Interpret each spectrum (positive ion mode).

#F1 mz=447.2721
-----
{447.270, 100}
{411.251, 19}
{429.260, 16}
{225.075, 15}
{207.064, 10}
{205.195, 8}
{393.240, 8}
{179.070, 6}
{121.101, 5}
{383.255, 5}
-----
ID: By mass alone: 121.101 C9H13+. Observed at 6.2 min.

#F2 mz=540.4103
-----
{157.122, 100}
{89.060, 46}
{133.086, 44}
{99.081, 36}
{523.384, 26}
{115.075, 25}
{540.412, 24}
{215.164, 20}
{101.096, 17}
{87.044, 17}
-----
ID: By mass alone: 89.060 C4H9O2+, 87.044 C4H7O2+. Commonly read as 89.060 (polyethylene glycol unit), though other structures fit. Observed at 6.4 min.

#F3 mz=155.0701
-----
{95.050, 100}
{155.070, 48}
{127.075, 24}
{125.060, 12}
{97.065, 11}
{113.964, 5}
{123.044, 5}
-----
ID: No confident match or formula. Observed at 6.5 min.

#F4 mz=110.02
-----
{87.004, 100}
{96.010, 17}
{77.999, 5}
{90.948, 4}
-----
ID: Reads as magnesium adduct ion (MgC2H4N3O+). Observed at 6.3 min.

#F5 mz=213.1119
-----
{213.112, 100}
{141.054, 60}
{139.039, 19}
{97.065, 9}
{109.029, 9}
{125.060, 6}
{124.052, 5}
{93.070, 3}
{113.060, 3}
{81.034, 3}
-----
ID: By mass alone: 93.070 C7H9+. Observed at 6.4 min.

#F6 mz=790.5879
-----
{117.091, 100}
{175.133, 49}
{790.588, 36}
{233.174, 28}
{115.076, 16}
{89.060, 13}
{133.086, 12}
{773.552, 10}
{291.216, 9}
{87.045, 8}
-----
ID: By mass alone: 89.060 C4H9O2+, 87.045 C4H7O2+. Observed at 6.6 min.

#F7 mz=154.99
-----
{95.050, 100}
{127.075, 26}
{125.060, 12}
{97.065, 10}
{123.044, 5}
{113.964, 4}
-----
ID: Reads as iron adduct ion (FeC4H7N2O+). Observed at 6.5 min.

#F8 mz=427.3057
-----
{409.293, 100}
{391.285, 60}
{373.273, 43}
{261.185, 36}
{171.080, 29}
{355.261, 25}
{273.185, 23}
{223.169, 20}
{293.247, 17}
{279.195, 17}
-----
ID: No annotation. Observed at 6.3 min.

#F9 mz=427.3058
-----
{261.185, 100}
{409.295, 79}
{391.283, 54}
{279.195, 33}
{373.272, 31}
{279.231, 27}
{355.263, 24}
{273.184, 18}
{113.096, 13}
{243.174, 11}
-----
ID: No confident match or formula. Observed at 6.4 min.

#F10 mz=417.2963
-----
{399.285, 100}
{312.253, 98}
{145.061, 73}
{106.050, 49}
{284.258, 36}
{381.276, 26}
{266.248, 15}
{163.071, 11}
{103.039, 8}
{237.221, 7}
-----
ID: By mass alone: 106.050 C3H8NO3+, 103.039 C4H7O3+. Observed at 6.2 min.

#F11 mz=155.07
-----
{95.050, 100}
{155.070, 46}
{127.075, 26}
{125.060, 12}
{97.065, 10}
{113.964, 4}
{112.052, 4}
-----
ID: Unassigned. Observed at 6.2 min.

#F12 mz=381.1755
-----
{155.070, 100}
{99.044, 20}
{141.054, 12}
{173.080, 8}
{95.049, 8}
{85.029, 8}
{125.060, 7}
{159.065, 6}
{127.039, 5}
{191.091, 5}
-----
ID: By mass alone: 85.029 C4H5O2+. Observed at 6.2 min.

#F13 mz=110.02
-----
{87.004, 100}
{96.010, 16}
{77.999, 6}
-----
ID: Reads as magnesium adduct ion (MgC2H4N3O+). Observed at 6.5 min.

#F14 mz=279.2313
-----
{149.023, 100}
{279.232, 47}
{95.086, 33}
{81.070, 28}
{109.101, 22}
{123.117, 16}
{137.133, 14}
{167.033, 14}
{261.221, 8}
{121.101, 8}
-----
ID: By mass alone: 137.133 C10H17+, 123.117 C9H15+, 121.101 C9H13+, 109.101 C8H13+, 95.086 C7H11+, 81.070 C6H9+. Observed at 6.4 min.

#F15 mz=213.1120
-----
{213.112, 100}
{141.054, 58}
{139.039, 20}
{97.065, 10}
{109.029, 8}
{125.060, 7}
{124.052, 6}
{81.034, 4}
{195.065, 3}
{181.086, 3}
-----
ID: By mass alone: 81.034 C5H5O+. Observed at 6.5 min.

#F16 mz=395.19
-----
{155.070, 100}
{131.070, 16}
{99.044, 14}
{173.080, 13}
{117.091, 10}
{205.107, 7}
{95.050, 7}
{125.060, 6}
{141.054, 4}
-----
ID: Not annotated. Observed at 6.4 min.

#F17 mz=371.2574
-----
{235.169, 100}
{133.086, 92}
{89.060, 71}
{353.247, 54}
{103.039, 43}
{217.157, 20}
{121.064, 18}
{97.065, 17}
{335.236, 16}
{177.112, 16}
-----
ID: By mass alone: 103.039 C4H7O3+, 89.060 C4H9O2+. Commonly read as 89.060 (polyethylene glycol unit), though other structures fit. Observed at 6.6 min.

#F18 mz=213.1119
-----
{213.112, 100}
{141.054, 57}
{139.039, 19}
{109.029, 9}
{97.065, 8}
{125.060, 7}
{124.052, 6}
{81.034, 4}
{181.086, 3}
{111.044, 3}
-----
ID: No confident match or formula. Observed at 6.3 min.

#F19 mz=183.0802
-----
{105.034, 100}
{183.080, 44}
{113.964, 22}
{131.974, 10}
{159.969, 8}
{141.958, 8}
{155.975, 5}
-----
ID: Unknown. Observed at 6.5 min.

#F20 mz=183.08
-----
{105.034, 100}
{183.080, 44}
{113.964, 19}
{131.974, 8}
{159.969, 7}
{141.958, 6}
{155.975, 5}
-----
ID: Not annotated. Observed at 6.4 min.

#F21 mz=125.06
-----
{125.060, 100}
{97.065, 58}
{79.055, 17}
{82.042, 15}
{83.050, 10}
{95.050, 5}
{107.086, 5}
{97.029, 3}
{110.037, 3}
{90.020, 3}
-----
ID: By mass alone: 83.050 C5H7O+, 79.055 C6H7+. Observed at 6.3 min.

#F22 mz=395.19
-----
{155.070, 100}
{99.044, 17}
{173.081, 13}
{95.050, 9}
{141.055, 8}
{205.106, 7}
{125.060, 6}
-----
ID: Not annotated. Observed at 6.3 min.

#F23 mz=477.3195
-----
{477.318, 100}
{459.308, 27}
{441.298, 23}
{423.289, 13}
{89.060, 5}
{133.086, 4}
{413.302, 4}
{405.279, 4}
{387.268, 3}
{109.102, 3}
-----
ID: By mass alone: 109.102 C8H13+, 89.060 C4H9O2+. Commonly read as 89.060 (polyethylene glycol unit), though other structures fit. Observed at 6.4 min.

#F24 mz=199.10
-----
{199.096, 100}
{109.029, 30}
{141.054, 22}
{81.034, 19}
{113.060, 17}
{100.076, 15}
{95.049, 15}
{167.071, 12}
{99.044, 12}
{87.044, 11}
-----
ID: No confident match or formula. Observed at 6.3 min.

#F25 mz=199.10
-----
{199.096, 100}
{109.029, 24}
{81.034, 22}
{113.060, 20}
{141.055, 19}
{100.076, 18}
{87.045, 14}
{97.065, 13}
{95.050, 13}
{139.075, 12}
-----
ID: No annotation. Observed at 6.4 min.

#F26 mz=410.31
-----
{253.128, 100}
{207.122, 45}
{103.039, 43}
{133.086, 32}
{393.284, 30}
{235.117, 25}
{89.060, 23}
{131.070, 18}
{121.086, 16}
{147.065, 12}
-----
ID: By mass alone: 121.086 C5H13O3+, 103.039 C4H7O3+, 89.060 C4H9O2+. Commonly read as 89.060 (polyethylene glycol unit), though other structures fit. Observed at 6.6 min.

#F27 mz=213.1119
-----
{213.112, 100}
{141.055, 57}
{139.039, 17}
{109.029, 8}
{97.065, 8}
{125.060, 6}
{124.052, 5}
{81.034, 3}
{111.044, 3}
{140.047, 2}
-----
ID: No annotation. Observed at 6.2 min.

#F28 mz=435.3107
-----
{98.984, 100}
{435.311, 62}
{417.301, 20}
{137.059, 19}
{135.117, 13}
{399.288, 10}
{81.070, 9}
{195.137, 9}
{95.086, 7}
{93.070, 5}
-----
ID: By mass alone: 135.117 C10H15+, 95.086 C7H11+, 81.070 C6H9+. Observed at 6.4 min.

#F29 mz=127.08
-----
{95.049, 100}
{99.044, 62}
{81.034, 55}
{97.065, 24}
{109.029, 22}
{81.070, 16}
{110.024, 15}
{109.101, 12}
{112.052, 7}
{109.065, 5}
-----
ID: No confident match or formula. Observed at 6.4 min.

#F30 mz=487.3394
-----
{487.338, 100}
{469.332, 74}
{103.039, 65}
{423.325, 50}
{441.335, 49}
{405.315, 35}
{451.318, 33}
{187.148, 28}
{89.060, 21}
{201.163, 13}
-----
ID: By mass alone: 103.039 C4H7O3+, 89.060 C4H9O2+. Commonly read as 89.060 (polyethylene glycol unit), though other structures fit. Observed at 6.3 min.

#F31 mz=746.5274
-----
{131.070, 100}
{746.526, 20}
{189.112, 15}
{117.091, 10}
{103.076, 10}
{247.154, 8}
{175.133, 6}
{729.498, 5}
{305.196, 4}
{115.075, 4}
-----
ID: Unknown. Observed at 6.3 min.

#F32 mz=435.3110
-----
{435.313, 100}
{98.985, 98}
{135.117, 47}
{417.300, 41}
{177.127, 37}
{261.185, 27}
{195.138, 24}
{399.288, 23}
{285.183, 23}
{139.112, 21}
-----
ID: By mass alone: 135.117 C10H15+. Observed at 6.2 min.

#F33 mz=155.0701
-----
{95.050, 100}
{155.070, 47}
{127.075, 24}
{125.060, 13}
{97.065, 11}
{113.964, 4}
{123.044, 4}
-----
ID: Unassigned. Observed at 6.3 min.

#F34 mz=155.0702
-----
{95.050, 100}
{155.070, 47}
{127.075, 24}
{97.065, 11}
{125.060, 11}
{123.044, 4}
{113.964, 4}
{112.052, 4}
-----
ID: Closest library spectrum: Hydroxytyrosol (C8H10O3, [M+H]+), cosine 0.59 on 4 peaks; too weak to name it. Observed at 6.4 min.

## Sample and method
Organism: Homo sapiens
Instrument: Q Exactive
Study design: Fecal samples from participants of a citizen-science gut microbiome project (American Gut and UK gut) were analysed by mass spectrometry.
Method: Q Exactive
Material: feces
Data set: AMG SeedGrant
